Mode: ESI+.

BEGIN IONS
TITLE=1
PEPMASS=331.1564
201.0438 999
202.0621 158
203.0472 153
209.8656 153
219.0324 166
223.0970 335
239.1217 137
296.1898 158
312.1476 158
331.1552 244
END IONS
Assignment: Composition C19H24ClN2O+; not identified further. A better scan would help confirm this. Much of the strong signal is not assigned to this ion. Elutes at 245 s.

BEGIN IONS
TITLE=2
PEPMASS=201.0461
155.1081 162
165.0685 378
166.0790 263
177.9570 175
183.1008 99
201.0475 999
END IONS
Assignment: C13H10Cl+; most likely C13H9Cl as [M+H]+. No structure assigned. Elutes at 246 s.

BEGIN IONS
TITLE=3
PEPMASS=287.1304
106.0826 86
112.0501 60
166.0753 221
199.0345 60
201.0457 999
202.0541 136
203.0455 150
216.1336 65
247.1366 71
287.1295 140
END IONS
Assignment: [M+H]+ of C17H19ClN2; best candidate, uncertain: 1-[(4-Chlorophenyl)phenylmethyl]piperazine, Clc1ccc(C(c2ccccc2)N2CCNCC2)cc1. A better scan would help confirm this. Elutes at 247 s.
Peak formulas, by exact mass: 201.0457 C13H10Cl+ loss of C4H10N2; 202.0541 C13H11Cl+•; 287.1295 precursor
Candidates for C17H19ClN2 [M+H]+, with the chance of each: 1-[(4-Chlorophenyl)phenylmethyl]piperazine, Clc1ccc(C(c2ccccc2)N2CCNCC2)cc1 (66%); something else (34%)

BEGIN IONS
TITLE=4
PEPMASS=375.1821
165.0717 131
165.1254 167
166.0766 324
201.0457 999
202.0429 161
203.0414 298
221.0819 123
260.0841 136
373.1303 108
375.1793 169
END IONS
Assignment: Likely Hydroxyzine, OCCOCCN1CCN(C(c2ccccc2)c2ccc(Cl)cc2)CC1 (C21H27ClN2O2, [M+H]+). Elutes at 248 s.
Peak formulas, by exact mass: 202.0429 C12H9ClN+; 260.0841 C15H15ClNO+; 375.1793 precursor
Candidates for C21H27ClN2O2 [M+H]+, with the chance of each: Hydroxyzine, OCCOCCN1CCN(C(c2ccccc2)c2ccc(Cl)cc2)CC1 (71%); something else (29%)

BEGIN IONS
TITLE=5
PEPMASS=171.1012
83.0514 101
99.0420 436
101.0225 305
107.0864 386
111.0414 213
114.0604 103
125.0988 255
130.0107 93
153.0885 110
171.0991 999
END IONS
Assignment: By mass alone: 107.0864 C8H11+. Formula: undetermined. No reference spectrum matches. Elutes at 249 s.

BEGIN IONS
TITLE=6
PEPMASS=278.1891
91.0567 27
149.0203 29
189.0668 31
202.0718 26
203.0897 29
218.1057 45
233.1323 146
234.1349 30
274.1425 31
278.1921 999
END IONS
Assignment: Ion formula probably C20H24N+. Elutes at 249 s.

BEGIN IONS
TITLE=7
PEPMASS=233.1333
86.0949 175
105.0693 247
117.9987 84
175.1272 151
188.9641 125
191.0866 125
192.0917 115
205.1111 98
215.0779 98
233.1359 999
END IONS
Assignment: Losses from the precursor: C3H6 to 191.0866. By mass alone: 105.0693 C8H9+. Formula: undetermined. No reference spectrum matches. Elutes at 250 s.

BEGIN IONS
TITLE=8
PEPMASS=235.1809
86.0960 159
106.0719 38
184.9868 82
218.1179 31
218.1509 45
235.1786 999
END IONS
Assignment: C14H23N2O+; most likely C14H22N2O as [M+H]+. No structure assigned. Elutes at 253 s.

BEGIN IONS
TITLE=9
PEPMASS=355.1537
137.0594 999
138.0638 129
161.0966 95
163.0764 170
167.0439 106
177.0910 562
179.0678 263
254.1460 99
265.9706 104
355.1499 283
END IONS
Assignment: C21H23O5+; most likely C21H22O5 as [M+H]+. No structure assigned. A better scan would help confirm this. Elutes at 254 s.
Peak formulas, by exact mass: 137.0594 C8H9O2+; 161.0966 C11H13O+; 163.0764 C10H11O2+; 177.0910 C11H13O2+; 355.1499 precursor

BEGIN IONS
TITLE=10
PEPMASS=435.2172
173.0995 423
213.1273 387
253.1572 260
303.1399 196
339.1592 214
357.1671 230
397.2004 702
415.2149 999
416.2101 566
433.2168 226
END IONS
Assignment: Composition C24H32FO6+; not identified further. Elutes at 257 s.

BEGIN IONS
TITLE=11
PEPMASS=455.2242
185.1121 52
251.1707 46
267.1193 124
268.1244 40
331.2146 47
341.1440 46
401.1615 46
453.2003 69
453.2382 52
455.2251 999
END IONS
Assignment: Ion formula probably C21H36NaO9+. This ion alone may not settle the call. Elutes at 264 s.

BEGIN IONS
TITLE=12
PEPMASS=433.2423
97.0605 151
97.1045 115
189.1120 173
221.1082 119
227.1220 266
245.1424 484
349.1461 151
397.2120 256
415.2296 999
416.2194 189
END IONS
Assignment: Ion formula probably C21H37O9+. A better scan would help confirm this. Much of the strong signal is not assigned to this ion. Elutes at 268 s.

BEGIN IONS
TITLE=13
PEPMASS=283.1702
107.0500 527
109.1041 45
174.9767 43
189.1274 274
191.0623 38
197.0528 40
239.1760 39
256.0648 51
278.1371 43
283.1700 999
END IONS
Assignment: Ion formula probably C19H23O2+. Elutes at 268 s.
Peak formulas, by exact mass: 107.0500 C7H7O+; 189.1274 C13H17O+ loss of C6H6O; 283.1700 precursor
Candidates for C19H22O2 [M+H]+, with the chance of each: 4-[1-(4-hydroxyphenyl)-3-methylcyclohexyl]phenol, CC1CCCC(c2ccc(O)cc2)(c2ccc(O)cc2)C1 (15%); 2-[1-(4-hydroxyphenyl)cycloheptyl]phenol, Oc1ccc(C2(c3ccccc3O)CCCCCC2)cc1 (4%); something else (81%)

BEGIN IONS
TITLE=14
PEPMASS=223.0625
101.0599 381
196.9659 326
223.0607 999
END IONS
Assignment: Reads as metal adduct ion. A better scan would help confirm this. Elutes at 269 s.

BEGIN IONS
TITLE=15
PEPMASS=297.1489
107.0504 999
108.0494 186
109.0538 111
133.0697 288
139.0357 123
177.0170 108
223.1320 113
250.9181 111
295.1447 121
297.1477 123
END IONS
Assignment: C19H21O3+; most likely C19H20O3 as [M+H]+. No structure assigned. Elutes at 271 s.

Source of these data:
Species: Homo sapiens
Mass spectrometer: maXis
Preparation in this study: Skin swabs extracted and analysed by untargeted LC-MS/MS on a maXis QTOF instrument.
Clinical group: psoriasis
Material: skin swab
Project: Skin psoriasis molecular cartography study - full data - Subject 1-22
